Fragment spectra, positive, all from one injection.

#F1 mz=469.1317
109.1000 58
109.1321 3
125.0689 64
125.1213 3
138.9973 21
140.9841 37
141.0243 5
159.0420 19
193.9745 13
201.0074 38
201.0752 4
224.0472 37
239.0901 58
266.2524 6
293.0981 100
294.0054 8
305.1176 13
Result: Tentative composition C19H26NaO12+. This scan alone may not settle the call. Observed at 52 s.
Fragment ions: 305.1176 = C11H22NaO8+ loss of C8H4O4; 293.0981 = C13H18NaO6+ loss of C6H8O6; 239.0901 = C12H15O5+; 224.0472 = C14H8O3+•; 109.1000 = C8H13+

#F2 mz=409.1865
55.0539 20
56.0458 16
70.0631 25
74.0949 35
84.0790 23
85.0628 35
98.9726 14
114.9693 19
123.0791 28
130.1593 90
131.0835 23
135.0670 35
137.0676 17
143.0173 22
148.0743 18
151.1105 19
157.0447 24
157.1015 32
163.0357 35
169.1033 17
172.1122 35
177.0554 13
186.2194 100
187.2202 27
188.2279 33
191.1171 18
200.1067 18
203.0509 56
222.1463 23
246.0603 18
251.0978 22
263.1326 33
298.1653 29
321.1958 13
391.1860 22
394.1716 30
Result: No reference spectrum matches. No formula scored well. By mass alone: 172.1122 C12H14N+, 157.1015 C12H13+, 130.1593 C8H20N+, 55.0539 C4H7+. Observed at 80 s.

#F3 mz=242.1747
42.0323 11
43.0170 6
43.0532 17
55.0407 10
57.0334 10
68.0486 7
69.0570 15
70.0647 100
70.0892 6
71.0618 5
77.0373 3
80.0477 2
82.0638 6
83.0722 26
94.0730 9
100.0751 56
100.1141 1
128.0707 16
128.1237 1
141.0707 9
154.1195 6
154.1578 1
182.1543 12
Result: C13H24NO3+; most likely C13H23NO3 as [M+H]+. No structure assigned. Observed at 86 s.
Fragment ions: 182.1543 = C11H20NO+ loss of C2H4O2; 128.0707 = C6H10NO2+ loss of C7H14O; 100.0751 = C5H10NO+ loss of C8H14O2; 82.0638 = C5H8N+ loss of C8H16O3; 70.0647 = C4H8N+ loss of C9H16O3; 68.0486 = C4H6N+ loss of C9H18O3; 57.0334 = C3H5O+ loss of C10H19NO2; 43.0532 = C3H7+ loss of C10H17NO3; 43.0170 = C2H3O+ loss of C11H21NO2

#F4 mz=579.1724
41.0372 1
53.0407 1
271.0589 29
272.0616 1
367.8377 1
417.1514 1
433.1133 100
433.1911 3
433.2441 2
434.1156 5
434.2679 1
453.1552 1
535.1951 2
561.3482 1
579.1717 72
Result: Likely Isorhoifolin, CC1OC(OCC2OC(Oc3cc(O)c4c(=O)cc(-c5ccc(O)cc5)oc4c3)C(O)C(O)C2O)C(O)C(O)C1O or a close isomer (C27H30O14, [M+H]+). Observed at 87 s.
Fragment ions: 579.1717 = precursor; 433.1133 = C21H21O10+ loss of C6H10O4; 271.0589 = C15H11O5+
Candidates for C27H30O14 [M+H]+, with the chance of each: Isorhoifolin, CC1OC(OCC2OC(Oc3cc(O)c4c(=O)cc(-c5ccc(O)cc5)oc4c3)C(O)C(O)C2O)C(O)C(O)C1O (0.11); Spherobioside, CC1OC(OCC2OC(Oc3cc(O)c4c(=O)c(-c5ccc(O)cc5)coc4c3)C(O)C(O)C2O)C(O)C(O)C1O (0.05); CC1OC(OC2C(Oc3ccc(-c4coc5cc(O)cc(O)c5c4=O)cc3)OC(CO)C(O)C2O)C(O)C(O)C1O (0.03); none of these (0.81)

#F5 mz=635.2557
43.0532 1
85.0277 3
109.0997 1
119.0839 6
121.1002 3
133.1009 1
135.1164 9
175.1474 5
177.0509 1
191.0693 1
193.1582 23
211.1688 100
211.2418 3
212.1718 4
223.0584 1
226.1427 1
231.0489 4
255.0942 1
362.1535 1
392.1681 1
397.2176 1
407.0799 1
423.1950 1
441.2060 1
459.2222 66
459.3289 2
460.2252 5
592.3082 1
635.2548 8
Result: C28H43O16+; most likely C28H42O16 as [M+H]+. No structure assigned. Observed at 88 s.
Fragment ions: 635.2548 = precursor; 459.2222 = C22H35O10+ loss of C6H8O6; 231.0489 = C9H11O7+; 211.1688 = C13H23O2+; 193.1582 = C13H21O+; 175.1474 = C13H19+; 135.1164 = C10H15+; 119.0839 = C9H11+

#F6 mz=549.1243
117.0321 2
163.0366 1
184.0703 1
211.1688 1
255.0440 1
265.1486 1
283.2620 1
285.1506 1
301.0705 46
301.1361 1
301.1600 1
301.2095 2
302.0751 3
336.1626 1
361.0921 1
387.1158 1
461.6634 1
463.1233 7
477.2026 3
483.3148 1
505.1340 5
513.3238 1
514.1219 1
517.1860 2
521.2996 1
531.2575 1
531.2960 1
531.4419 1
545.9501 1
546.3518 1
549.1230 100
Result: Likely Chrysoeriol 7-O-(6''-malonyl-glucoside), COc1cc(-c2cc(=O)c3c(O)cc(OC4OC(COC(=O)CC(=O)O)C(O)C(O)C4O)cc3o2)ccc1O or a close isomer (C25H24O14, [M+H]+). Observed at 93 s.
Fragment ions: 549.1230 = precursor; 505.1340 = C24H25O12+ loss of CO2; 463.1233 = C22H23O11+ loss of C3H2O3; 301.0705 = C16H13O6+; 117.0321 = C8H5O+

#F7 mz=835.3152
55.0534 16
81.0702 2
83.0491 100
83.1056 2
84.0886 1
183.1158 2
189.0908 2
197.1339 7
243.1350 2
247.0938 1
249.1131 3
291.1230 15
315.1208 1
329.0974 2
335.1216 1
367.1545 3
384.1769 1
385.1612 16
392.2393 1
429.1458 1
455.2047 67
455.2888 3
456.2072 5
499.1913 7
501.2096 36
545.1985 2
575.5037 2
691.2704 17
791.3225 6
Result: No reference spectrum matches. No formula scored well. By mass alone: 83.0491 C5H7O+, 55.0534 C4H7+. Observed at 226 s.

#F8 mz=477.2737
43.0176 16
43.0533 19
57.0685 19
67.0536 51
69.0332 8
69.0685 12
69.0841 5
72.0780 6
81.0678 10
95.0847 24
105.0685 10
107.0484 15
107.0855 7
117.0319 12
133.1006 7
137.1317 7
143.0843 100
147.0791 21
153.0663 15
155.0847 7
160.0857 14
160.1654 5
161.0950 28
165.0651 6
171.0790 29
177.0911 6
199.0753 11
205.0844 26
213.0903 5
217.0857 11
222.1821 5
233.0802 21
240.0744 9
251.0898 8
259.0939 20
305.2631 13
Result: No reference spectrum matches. No formula scored well. By mass alone: 160.0857 C9H10N3+, 155.0847 C12H11+, 143.0843 C11H11+, 137.1317 C10H17+, 133.1006 C10H13+, 107.0855 C8H11+, 95.0847 C7H11+, 67.0536 C5H7+, 43.0533 C3H7+, 43.0176 C2H3O+. Observed at 235 s.

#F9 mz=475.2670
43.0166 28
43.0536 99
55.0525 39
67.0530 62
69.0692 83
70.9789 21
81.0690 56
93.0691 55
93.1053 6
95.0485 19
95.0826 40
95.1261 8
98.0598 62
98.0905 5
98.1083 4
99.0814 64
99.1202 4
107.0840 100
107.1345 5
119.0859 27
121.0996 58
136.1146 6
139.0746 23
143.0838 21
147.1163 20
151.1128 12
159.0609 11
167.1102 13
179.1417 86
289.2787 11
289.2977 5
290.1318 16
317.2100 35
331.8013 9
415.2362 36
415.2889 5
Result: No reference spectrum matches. No formula scored well. By mass alone: 147.1163 C11H15+, 119.0859 C9H11+, 93.0691 C7H9+, 81.0690 C6H9+, 69.0692 C5H9+, 43.0536 C3H7+, 43.0166 C2H3O+. Observed at 246 s.

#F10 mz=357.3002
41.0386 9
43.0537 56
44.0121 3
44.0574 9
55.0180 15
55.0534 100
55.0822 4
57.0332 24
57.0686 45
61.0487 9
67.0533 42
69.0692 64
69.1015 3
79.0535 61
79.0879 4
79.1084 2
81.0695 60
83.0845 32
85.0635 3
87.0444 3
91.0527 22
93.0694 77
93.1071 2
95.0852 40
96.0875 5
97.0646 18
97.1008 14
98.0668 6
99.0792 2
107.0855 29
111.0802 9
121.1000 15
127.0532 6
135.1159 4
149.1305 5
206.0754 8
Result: Probably MG 18:1, C21H40O4, as [M+H]+. Observed at 277 s.
Fragment ions: 121.1000 = C9H13+; 111.0802 = C7H11O+; 107.0855 = C8H11+; 97.1008 = C7H13+; 97.0646 = C6H9O+; 95.0852 = C7H11+; 93.0694 = C7H9+; 83.0845 = C6H11+; 81.0695 = C6H9+; 79.0535 = C6H7+; 69.0692 = C5H9+; 67.0533 = C5H7+; 57.0686 = C4H9+; 57.0332 = C3H5O+; 55.0534 = C4H7+; 55.0180 = C3H3O+; 43.0537 = C3H7+; 41.0386 = C3H5+

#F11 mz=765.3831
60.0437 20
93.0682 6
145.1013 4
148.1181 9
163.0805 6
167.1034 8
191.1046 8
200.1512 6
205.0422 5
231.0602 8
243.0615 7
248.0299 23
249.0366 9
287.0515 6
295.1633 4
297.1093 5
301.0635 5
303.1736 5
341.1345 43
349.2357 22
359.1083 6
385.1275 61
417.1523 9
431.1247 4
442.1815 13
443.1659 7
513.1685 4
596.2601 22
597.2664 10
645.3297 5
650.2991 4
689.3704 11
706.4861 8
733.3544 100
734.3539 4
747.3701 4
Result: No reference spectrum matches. No formula scored well. Neutral losses: CH4O to 733.3544. By mass alone: 60.0437 C2H6NO+. Observed at 286 s.

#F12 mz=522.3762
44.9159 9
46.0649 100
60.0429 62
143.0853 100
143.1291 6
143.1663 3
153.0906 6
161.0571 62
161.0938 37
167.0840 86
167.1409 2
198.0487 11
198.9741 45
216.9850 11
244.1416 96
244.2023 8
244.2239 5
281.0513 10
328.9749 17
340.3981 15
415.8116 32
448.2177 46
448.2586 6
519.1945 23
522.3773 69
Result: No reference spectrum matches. No formula scored well. By mass alone: 143.0853 C11H11+, 46.0649 C2H8N+. Observed at 289 s.

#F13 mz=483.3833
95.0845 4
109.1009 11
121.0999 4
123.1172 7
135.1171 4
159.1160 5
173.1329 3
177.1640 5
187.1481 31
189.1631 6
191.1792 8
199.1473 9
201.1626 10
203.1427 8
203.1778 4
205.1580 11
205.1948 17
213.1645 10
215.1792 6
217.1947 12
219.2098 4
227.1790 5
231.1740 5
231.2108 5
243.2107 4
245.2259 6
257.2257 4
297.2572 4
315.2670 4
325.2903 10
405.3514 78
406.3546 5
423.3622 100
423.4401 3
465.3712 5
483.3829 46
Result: C32H51O3+; most likely C32H50O3 as [M+H]+. No structure assigned. Class: Prenol lipids. This scan alone may not settle the call. Observed at 318 s.
Fragment ions: 483.3829 = precursor; 465.3712 = C32H49O2+ loss of H2O; 423.3622 = C30H47O+ loss of C2H4O2; 405.3514 = C30H45+ loss of C2H6O3; 315.2670 = C22H35O+ loss of C10H16O2; 297.2572 = C22H33+ loss of C10H18O3; 245.2259 = C18H29+; 231.2108 = C17H27+; 231.1740 = C16H23O+; 227.1790 = C17H23+; 217.1947 = C16H25+; 215.1792 = C16H23+; 205.1948 = C15H25+; 205.1580 = C14H21O+; 203.1427 = C14H19O+; 201.1626 = C15H21+; 199.1473 = C15H19+; 191.1792 = C14H23+; 189.1631 = C14H21+; 187.1481 = C14H19+; 177.1640 = C13H21+; 159.1160 = C12H15+; 135.1171 = C10H15+; 123.1172 = C9H15+; 121.0999 = C9H13+; 109.1009 = C8H13+; 95.0845 = C7H11+

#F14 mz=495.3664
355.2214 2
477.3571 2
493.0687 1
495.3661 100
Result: [M+H]+ of C29H50O6; best candidate, uncertain: 28-homobrassinolide, CCC(C(C)C)C(O)C(O)C(C)C1CCC2C3COC(=O)C4CC(O)C(O)CC4(C)C3CCC12C. Observed at 331 s.

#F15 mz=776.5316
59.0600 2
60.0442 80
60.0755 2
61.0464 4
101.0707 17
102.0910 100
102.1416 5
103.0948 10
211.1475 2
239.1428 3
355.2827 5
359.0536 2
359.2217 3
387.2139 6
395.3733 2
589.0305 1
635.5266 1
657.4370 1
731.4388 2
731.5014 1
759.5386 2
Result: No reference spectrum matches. No formula scored well. By mass alone: 101.0707 C4H9N2O+, 60.0442 C2H6NO+. Observed at 374 s.

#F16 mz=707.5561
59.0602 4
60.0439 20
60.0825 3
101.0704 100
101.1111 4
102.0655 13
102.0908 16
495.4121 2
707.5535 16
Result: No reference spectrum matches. No formula scored well. By mass alone: 101.0704 C4H9N2O+, 60.0439 C2H6NO+. Observed at 431 s.

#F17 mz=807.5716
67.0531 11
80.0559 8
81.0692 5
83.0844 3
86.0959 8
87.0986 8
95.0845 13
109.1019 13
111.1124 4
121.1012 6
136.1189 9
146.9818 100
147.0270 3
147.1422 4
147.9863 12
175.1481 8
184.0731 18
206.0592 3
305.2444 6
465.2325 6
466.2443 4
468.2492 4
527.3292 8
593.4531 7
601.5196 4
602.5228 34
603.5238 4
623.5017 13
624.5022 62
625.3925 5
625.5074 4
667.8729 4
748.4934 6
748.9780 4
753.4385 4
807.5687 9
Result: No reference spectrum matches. No formula scored well. By mass alone: 121.1012 C9H13+, 95.0845 C7H11+, 86.0959 C5H12N+, 81.0692 C6H9+. Observed at 588 s.

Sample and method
Sample origin: Thapsia garganica
Preparation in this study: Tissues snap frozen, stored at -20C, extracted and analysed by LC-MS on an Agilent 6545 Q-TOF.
Study: Thapsia Chemical Defense
Tags: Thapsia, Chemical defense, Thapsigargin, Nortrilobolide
